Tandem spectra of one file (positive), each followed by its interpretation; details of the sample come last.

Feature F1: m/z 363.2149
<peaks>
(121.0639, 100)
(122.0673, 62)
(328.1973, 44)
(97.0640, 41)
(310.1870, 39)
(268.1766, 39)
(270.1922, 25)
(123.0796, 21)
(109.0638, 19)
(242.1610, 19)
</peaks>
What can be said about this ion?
[M+H]+ of C21H30O5; a weak lead is Hydrocortisone, CC12CCC(=O)C=C1CCC1C2C(O)CC2(C)C1CCC2(O)C(=O)CO or something close to it. Much of the strong signal is not assigned to this ion. Retention time: 12.5 min.

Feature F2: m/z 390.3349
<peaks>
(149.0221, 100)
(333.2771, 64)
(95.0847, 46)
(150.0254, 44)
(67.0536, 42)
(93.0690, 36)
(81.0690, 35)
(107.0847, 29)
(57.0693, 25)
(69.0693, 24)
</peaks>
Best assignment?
Tentative composition C25H44NO2+. This scan alone may not settle the call. Confidence 0.85. Retention time: 12.5 min.
Assigned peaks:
57.0693 = C4H9+
67.0536 = C5H7+
69.0693 = C5H9+
81.0690 = C6H9+
93.0690 = C7H9+
95.0847 = C7H11+
107.0847 = C8H11+
333.2771 = C22H37O2+

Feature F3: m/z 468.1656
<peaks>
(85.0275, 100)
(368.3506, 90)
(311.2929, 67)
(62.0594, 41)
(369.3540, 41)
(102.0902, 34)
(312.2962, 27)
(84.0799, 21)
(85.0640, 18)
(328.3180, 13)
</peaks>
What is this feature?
C21H27N5NaO4S+; most likely C21H27N5O4S as [M+Na]+. No structure assigned. This scan alone may not settle the call. Confidence 0.84. Retention time: 12.5 min.
Assigned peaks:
62.0594 = C2H8NO+
84.0799 = C5H10N+
85.0275 = C4H5O2+
85.0640 = C5H9O+
102.0902 = C5H12NO+

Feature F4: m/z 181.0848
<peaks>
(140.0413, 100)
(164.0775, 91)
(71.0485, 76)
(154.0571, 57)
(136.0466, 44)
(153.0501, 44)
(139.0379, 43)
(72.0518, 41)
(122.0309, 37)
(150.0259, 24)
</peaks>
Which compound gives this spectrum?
Tentative composition C10H13O3+. This scan alone may not settle the call. Much of the strong signal is not assigned to this ion. Retention time: 12.5 min.

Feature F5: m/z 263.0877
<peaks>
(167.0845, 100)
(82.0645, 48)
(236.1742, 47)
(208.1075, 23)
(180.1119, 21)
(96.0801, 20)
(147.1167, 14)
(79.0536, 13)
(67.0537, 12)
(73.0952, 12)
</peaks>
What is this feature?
Ion formula C12H16NaO5+; adduct and structure open. This scan alone may not settle the call. Much of the strong signal is not assigned to this ion. Retention time: 12.5 min.

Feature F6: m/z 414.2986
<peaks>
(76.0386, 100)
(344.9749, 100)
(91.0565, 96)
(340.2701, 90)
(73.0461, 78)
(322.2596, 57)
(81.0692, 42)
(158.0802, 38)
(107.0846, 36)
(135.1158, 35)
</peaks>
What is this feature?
Likely Glycoursodeoxycholic acid, CC(CCC(=O)NCC(=O)O)C1CCC2C3C(O)CC4CC(O)CCC4(C)C3CCC12C or a close isomer (C26H43NO5, [M+H-2H2O]+). Retention time: 12.6 min.

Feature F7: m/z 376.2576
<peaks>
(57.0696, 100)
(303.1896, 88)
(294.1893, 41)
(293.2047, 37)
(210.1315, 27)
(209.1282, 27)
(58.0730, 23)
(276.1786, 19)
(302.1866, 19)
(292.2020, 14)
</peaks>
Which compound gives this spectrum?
[M+H]+ of C21H33N3O3; best candidate, uncertain: CC(C)(C)C(=O)Nc1cc(NC(=O)C(C)(C)C)cc(NC(=O)C(C)(C)C)c1. Much of the strong signal is not assigned to this ion. Retention time: 12.6 min.

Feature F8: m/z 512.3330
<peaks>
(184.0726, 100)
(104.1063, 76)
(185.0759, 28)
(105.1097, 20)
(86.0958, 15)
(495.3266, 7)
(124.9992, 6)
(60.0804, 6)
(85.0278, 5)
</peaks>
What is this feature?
Tentatively the lipid LPC 16:0;O (C24H50NO8P, [M+H]+). Confidence 0.98. Retention time: 12.6 min.
Assigned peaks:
60.0804 = C3H10N+
85.0278 = C4H5O2+
86.0958 = C5H12N+
104.1063 = C5H14NO+
124.9992 = C2H6O4P+
184.0726 = C5H15NO4P+

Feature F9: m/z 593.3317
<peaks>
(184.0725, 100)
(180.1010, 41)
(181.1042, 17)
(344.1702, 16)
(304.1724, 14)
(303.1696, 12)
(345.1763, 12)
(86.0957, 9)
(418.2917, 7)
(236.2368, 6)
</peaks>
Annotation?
Fragments with one fitting formula: 86.0957 C5H12N+. Retention time: 12.6 min.

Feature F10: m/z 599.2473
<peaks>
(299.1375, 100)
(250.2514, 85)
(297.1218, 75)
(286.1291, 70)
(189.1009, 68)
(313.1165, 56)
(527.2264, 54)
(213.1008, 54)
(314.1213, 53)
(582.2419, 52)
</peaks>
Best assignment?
Tentative composition C33H35N4O7+. Class: Tetrapyrroles and derivatives. Confidence 0.78. Retention time: 12.6 min.
Assigned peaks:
189.1009 = C11H13N2O+
213.1008 = C13H13N2O+
286.1291 = C16H18N2O3+•
297.1218 = C17H17N2O3+
299.1375 = C17H19N2O3+
313.1165 = C17H17N2O4+
314.1213 = C14H20NO7+
582.2419 = C33H34N4O6+•

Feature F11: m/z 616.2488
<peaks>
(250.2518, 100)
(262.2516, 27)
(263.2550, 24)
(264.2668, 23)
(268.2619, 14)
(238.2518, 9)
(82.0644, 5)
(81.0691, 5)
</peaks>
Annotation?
Formula candidates: C33H39NNaO9+, score 0.21. Retention time: 12.6 min.

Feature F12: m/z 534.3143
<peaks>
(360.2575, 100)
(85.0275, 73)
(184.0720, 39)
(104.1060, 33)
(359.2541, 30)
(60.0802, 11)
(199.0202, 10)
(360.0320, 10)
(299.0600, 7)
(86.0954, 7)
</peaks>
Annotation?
Ion formula C24H50NNaO8P+; adduct and structure open. Class: Glycerophospholipids. This scan alone may not settle the call. Confidence 0.97. Retention time: 12.6 min.
Assigned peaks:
60.0802 = C3H10N+
85.0275 = C4H5O2+
86.0954 = C5H12N+
104.1060 = C5H14NO+

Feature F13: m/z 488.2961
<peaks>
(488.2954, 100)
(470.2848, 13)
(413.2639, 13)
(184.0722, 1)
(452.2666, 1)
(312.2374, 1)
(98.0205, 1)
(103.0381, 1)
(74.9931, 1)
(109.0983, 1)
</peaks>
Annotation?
Likely glycocholic acid, CC(CCC(=O)NCC(=O)O)C1CCC2C3C(O)CC4CC(O)CCC4(C)C3CC(O)C12C or a close isomer (C26H43NO6, [M+Na]+). Class: Steroids and steroid derivatives. Confidence 0.77. Retention time: 12.6 min.
Assigned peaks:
98.0205 = C2H5NNaO2+
103.0381 = C4H7O3+
184.0722 = C10H11NNaO+
413.2639 = C24H38NaO4+
470.2848 = C26H41NNaO5+
488.2954 = C26H43NNaO6+ precursor
Structure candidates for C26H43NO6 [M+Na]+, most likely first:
37% glycocholic acid, CC(CCC(=O)NCC(=O)O)C1CCC2C3C(O)CC4CC(O)CCC4(C)C3CC(O)C12C
11% CC(CCC(=O)NCC(=O)O)C1CCC2C3CC(O)C4CC(O)CCC4(C)C3CC(O)C12C
5% CC(CCC(=O)NCC(=O)O)C1CCC2C3(O)CCC4CC(O)CCC4(C)C3CC(O)C12C
47% something else

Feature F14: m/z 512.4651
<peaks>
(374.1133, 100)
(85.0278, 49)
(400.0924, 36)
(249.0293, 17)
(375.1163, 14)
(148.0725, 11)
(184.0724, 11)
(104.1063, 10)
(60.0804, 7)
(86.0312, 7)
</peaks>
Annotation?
Ion formula C31H62NO4+; adduct and structure open. Much of the strong signal is not assigned to this ion. Retention time: 12.6 min.

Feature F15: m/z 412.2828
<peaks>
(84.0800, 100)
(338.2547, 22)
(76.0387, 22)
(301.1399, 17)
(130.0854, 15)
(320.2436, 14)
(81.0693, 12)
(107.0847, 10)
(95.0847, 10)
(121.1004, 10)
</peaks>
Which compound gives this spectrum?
Tentative composition C26H38NO3+. Confidence 0.55. Retention time: 12.6 min.
Assigned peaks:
76.0387 = C2H6NO2+
81.0693 = C6H9+
84.0800 = C5H10N+
95.0847 = C7H11+
107.0847 = C8H11+
121.1004 = C9H13+
130.0854 = C6H12NO2+

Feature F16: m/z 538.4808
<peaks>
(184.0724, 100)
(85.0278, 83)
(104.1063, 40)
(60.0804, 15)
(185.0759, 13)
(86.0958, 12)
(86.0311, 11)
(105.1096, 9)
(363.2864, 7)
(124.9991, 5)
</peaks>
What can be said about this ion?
Fragments with one fitting formula: 104.1063 C5H14NO+, 86.0958 C5H12N+, 85.0278 C4H5O2+, 60.0804 C3H10N+. Often a marker: 104.1063 (choline), 85.0278 (the acylcarnitine marker); isomers are possible. Retention time: 12.7 min.

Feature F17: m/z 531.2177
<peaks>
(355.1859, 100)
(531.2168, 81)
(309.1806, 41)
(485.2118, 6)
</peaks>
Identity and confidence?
C26H36NaO10+; most likely C26H36O10 as [M+Na]+. No structure assigned. Confidence 0.88. Retention time: 12.7 min.
Assigned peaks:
309.1806 = C19H26NaO2+
355.1859 = C20H28NaO4+
485.2118 = C25H34NaO8+
531.2168 = C26H36NaO10+ precursor

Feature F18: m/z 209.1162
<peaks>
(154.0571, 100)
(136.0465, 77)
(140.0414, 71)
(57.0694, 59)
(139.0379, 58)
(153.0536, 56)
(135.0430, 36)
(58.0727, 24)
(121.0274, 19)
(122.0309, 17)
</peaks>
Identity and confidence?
Tentative composition C12H17O3+. Much of the strong signal is not assigned to this ion. Retention time: 12.7 min.

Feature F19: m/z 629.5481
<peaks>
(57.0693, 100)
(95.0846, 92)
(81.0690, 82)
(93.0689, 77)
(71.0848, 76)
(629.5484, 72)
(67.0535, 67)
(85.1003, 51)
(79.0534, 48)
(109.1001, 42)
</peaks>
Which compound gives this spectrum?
Tentative composition C41H73O4+. Confidence 0.74. Retention time: 12.7 min.
Assigned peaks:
57.0693 = C4H9+
67.0535 = C5H7+
71.0848 = C5H11+
79.0534 = C6H7+
81.0690 = C6H9+
85.1003 = C6H13+
93.0689 = C7H9+
95.0846 = C7H11+
109.1001 = C8H13+
629.5484 = C41H73O4+ precursor

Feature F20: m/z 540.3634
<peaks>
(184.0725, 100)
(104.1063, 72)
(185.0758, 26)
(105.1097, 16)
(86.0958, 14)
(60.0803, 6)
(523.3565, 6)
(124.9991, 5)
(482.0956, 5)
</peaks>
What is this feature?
Tentatively the lipid LPC 18:0;O (C26H54NO8P, [M+H]+). Confidence 0.81. Retention time: 12.7 min.
Assigned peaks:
60.0803 = C3H10N+
86.0958 = C5H12N+
104.1063 = C5H14NO+
124.9991 = C2H6O4P+
184.0725 = C5H15NO4P+

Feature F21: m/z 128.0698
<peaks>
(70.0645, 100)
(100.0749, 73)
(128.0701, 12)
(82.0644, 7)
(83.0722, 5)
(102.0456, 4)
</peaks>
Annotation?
Formula candidates: C6H10NO2+, score 0.84. The first would be C6H9NO2 as [M+H]+. Under C6H10NO2+: fragments: 100.0749 C5H10NO+, 82.0644 C5H8N+, 70.0645 C4H8N+. Losses from the precursor: CO to 100.0749. Retention time: 12.7 min.

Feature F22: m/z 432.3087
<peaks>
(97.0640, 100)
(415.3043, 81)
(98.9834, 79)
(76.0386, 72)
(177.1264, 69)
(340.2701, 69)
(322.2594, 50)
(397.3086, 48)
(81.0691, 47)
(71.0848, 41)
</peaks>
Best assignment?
[M+H-H2O]+ of C26H43NO5; a weak lead is Glycoursodeoxycholic acid, CC(CCC(=O)NCC(=O)O)C1CCC2C3C(O)CC4CC(O)CCC4(C)C3CCC12C or something close to it. Class: Steroids and steroid derivatives. Confidence 0.51. Retention time: 12.7 min.
Assigned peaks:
71.0848 = C5H11+
76.0386 = C2H6NO2+
81.0691 = C6H9+
97.0640 = C6H9O+
177.1264 = C12H17O+
415.3043 = C26H41NO3+•

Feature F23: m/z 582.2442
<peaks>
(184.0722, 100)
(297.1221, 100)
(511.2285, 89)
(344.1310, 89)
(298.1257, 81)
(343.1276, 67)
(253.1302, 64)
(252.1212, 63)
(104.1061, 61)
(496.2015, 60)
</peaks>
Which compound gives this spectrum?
Fragments with one fitting formula: 104.1061 C5H14NO+. Often a marker: 104.1061 (choline); isomers are possible. Retention time: 12.8 min.

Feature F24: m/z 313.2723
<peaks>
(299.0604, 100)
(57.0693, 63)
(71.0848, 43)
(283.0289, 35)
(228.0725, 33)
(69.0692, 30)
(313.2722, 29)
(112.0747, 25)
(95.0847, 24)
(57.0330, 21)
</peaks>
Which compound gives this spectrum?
Ion formula C19H37O3+; adduct and structure open. Retention time: 12.8 min.

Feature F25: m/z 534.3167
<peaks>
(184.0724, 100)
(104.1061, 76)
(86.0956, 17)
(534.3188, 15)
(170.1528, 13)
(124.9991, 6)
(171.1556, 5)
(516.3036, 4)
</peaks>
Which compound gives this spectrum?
Likely the lipid PC 18:2 (C26H48NO8P, [M+H]+). Confidence 0.88. Retention time: 12.8 min.
Assigned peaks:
86.0956 = C5H12N+
104.1061 = C5H14NO+
124.9991 = C2H6O4P+
170.1528 = C10H20NO+
184.0724 = C5H15NO4P+
516.3036 = C26H47NO7P+
534.3188 = C26H49NO8P+ precursor

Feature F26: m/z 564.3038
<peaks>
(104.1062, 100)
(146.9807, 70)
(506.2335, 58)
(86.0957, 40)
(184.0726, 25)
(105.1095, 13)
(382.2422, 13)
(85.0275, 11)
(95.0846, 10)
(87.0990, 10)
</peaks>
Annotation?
Tentatively the lipid LPC 20:5 (C28H48NO7P, [M+Na]+). Confidence 0.58. Retention time: 12.9 min.
Assigned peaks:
85.0275 = C4H5O2+
86.0957 = C5H12N+
95.0846 = C7H11+
104.1062 = C5H14NO+
146.9807 = C2H5NaO4P+

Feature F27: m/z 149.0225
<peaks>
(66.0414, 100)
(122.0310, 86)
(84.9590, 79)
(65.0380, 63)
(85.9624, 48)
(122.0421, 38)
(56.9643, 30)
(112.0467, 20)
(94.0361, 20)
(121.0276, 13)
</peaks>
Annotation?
Ion formula C8H5O3+; adduct and structure open. This scan alone may not settle the call. Much of the strong signal is not assigned to this ion. Retention time: 12.9 min.

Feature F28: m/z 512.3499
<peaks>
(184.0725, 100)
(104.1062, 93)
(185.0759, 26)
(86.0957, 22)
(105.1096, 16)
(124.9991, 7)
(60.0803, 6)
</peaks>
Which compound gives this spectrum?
Fragments with one fitting formula: 104.1062 C5H14NO+, 86.0957 C5H12N+, 60.0803 C3H10N+. Often a marker: 104.1062 (choline); isomers are possible. Retention time: 12.9 min.

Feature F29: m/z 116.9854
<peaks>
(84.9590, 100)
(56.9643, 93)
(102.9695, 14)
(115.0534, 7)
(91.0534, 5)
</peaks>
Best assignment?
Likely inorganic or metal-containing ion. Confidence 0.80. Retention time: 12.9 min.

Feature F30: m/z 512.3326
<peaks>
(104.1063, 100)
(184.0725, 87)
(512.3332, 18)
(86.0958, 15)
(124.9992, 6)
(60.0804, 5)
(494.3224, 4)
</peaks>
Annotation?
Tentatively the lipid LPC 16:0;O (C24H50NO8P, [M+H]+). Confidence 0.99. Retention time: 12.9 min.
Assigned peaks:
60.0804 = C3H10N+
86.0958 = C5H12N+
104.1063 = C5H14NO+
124.9992 = C2H6O4P+
184.0725 = C5H15NO4P+
512.3332 = C24H51NO8P+ precursor

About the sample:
Organism: Homo sapiens
Instrument: Orbitrap Fusion Lumos
Study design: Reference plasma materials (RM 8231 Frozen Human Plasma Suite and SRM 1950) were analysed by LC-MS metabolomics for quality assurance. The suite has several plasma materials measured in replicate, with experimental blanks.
Extract: cold ethanol protein precipitation
Material: plasma (NIST RM 8231 suite)
Method: C18 HSS T3, positive mode
Group: suite 1 material A
Study: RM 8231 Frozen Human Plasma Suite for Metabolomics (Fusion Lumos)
